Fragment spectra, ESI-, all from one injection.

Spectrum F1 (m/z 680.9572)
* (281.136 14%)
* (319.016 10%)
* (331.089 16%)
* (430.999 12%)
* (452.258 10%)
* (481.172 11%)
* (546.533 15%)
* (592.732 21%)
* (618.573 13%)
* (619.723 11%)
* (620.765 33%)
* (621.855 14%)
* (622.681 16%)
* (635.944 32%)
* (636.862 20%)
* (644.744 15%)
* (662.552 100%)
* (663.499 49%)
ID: Likely inorganic or metal-containing ion. The spectrum may be mixed. Elutes at 103.4 min. Energy setting: 35.

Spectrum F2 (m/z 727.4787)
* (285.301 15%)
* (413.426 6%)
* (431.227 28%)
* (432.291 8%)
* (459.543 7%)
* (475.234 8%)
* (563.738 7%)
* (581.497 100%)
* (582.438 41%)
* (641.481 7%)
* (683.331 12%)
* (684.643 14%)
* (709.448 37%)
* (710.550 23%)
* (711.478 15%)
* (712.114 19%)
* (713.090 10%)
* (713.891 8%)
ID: Formula candidates: C35H73N2O9P2- (49% of fragment height). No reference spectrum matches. Elutes at 103.6 min. Energy setting: 35.

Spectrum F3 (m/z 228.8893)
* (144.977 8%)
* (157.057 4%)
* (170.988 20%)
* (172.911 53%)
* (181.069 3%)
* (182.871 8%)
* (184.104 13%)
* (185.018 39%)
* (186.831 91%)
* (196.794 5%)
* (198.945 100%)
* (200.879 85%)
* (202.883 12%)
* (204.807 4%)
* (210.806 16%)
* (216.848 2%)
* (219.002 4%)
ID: Likely inorganic or metal-containing ion. Elutes at 105.3 min. Energy setting: 35.

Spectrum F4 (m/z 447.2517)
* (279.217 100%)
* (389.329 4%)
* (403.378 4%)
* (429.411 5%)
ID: Formula candidates: C22H40O7P- (53% of fragment height). Top candidate: [M-H]- of C22H41O7P. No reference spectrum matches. Elutes at 102.9 min. Energy setting: 35.

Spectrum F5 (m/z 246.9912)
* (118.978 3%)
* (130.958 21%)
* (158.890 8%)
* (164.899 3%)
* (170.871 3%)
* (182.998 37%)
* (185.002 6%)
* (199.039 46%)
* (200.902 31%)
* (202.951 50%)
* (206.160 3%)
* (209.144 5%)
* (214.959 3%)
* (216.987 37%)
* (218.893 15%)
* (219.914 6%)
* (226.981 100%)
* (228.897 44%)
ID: Likely inorganic or metal-containing ion. Elutes at 105.4 min. Energy setting: 35.

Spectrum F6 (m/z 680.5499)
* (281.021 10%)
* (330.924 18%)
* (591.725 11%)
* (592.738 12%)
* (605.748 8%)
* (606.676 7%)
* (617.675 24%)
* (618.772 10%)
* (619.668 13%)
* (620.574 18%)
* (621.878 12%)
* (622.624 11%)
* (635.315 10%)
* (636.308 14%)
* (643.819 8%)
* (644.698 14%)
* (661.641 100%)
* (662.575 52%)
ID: Likely inorganic or metal-containing ion. The spectrum may be mixed. Elutes at 105.0 min. Energy setting: 35.

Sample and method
Listed for the study as a whole: Petroselinum crispum, blank sample
Instrument: LTQ-FT (Thermo Fisher Scientific)
Run details: organism: Petroselinum crispum; cultivar: Paramount; tissue: shoot; treatment: greenhouse grown
Study: LC-MS analysis of parsley
